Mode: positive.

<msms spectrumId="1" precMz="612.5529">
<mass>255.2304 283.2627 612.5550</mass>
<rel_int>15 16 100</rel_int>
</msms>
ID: Ion formula probably C37H74NO5+. Observed at 370 s.
Fragment ions: 612.5550 C37H74NO5+ precursor; 283.2627 C18H35O2+; 255.2304 C16H31O2+

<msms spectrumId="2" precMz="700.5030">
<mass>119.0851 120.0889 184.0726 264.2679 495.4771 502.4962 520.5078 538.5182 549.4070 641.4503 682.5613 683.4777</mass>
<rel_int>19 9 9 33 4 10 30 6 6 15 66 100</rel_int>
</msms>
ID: Losses from the precursor: NH3 to 683.4777. Low-mass fragments fit 119.0851 C9H11+. Formula: undetermined. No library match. Observed at 371 s.

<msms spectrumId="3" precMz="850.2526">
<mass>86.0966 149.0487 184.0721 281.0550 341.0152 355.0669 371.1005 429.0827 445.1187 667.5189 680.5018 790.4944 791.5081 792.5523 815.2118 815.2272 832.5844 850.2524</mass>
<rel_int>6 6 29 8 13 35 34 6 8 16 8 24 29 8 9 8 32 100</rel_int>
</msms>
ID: Losses from the precursor: H2O + NH3 to 815.2118. Low-mass fragments fit 86.0966 C5H12N+. Formula: undetermined. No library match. Observed at 374 s.

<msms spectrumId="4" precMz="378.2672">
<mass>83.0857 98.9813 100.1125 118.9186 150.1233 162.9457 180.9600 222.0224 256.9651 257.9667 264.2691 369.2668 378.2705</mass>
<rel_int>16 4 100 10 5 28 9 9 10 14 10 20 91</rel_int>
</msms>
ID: Low-mass fragments fit 150.1233 C5H16N3O2+, 100.1125 C6H14N+, 83.0857 C6H11+. Formula candidates: C19H40NO4S+ (score 0.11, explains 31%). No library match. Observed at 375 s.

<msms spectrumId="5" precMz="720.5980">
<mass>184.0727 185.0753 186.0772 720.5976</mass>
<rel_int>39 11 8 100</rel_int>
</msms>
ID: Formula candidates: C39H83N3O6P+ (score 0.09, explains 93%). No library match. Observed at 375 s.

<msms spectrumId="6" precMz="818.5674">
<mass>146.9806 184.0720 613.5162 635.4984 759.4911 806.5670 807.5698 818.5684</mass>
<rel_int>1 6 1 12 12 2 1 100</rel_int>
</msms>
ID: Ion C45H82NNaO8P+, likely [M+Na]+ of C45H82NO8P; structure open. Likely class: Glycerophospholipids. Observed at 401 s.
Fragment ions: 818.5684 C45H82NNaO8P+ precursor; 759.4911 C42H73NaO8P+ (loss of C3H9N); 146.9806 C2H5NaO4P+

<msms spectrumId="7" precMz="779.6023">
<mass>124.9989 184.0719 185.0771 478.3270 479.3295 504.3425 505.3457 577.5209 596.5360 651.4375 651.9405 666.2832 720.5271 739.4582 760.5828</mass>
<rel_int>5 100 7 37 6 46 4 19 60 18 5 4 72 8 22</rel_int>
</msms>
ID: Ion formula probably C43H85N2NaO6P+. This ion alone may not settle the call. Observed at 408 s.
Fragment ions: 720.5271 C40H76NNaO6P+ (loss of C3H9N)

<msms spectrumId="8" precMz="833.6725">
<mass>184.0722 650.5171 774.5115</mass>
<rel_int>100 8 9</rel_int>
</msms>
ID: Ion C46H94N2O8P+, likely [M+NH4]+ of C46H90NO8P; structure open. Likely class: Glycerophospholipids. Observed at 412 s.
Fragment ions: 184.0722 C5H15NO4P+

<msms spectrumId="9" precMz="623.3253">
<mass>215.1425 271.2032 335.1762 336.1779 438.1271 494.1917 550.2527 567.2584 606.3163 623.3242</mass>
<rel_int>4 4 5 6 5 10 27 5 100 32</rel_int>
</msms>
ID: Ion formula probably C33H53O7P2+. This ion alone may not settle the call. Much of the strong signal is not assigned to this ion. Observed at 439 s.

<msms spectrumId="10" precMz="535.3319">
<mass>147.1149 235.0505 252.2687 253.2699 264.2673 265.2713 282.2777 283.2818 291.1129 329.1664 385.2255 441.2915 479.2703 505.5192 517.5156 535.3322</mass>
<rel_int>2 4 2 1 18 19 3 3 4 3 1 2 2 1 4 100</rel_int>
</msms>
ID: Ion formula probably C34H48O3P+. Observed at 441 s.

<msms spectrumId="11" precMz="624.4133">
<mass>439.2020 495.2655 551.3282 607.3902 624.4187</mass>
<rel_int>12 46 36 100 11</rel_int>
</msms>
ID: Ion formula probably C38H59NO4P+. Observed at 459 s.
Candidates for C38H55O4P [M+NH4]+, with the chance of each: CC(C)(C)c1ccc(OP(=O)(Oc2ccc(C(C)(C)C)cc2C(C)(C)C)Oc2ccc(C(C)(C)C)cc2C(C)(C)C)cc1 (in silico) (0.15); none of these (0.85)
Fragment ions: 624.4187 C38H59NO4P+ precursor; 607.3902 C38H56O4P+ (loss of NH3); 551.3282 C34H48O4P+ (loss of C4H11N); 495.2655 C30H40O4P+; 439.2020 C26H32O4P+

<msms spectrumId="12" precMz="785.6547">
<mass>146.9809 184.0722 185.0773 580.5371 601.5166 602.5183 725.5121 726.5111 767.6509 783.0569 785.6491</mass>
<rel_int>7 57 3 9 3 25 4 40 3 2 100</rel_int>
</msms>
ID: Lipid SM 40:2;O2 (C45H89N2O6P, [M+H]+); chains and positions are not fixed. Observed at 470 s.

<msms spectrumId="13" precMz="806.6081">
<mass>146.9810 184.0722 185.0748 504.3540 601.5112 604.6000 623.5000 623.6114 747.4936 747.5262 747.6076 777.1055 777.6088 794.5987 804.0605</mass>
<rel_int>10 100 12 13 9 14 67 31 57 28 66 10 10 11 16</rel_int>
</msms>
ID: Ion formula probably C47H85NO7P+. Observed at 470 s.
Fragment ions: 747.5262 C44H76O7P+ (loss of C3H9N); 623.6114 C44H79O+; 604.6000 C40H78NO2+; 184.0722 C5H15NO4P+

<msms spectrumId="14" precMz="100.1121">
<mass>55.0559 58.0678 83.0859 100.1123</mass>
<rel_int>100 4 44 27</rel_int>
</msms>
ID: Composition C6H14N+; not identified further. Much of the strong signal is not assigned to this ion. Observed at 471 s.

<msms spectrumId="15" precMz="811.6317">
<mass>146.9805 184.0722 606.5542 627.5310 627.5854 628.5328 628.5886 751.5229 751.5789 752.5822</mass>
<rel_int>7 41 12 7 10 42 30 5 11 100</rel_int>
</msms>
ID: Tentatively the lipid PC O-38:5 (C46H84NO7P, [M+NH4]+). Observed at 477 s.
Fragment ions: 752.5822 C43H81N2O6P+•; 751.5789 C43H80N2O6P+ (loss of C3H8O); 606.5542 C35H77NO4P+; 184.0722 C5H15NO4P+

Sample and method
Sample origin: Ovis aries
Sample metadata: treatment: untreated control; material: plasma; dose: none
Data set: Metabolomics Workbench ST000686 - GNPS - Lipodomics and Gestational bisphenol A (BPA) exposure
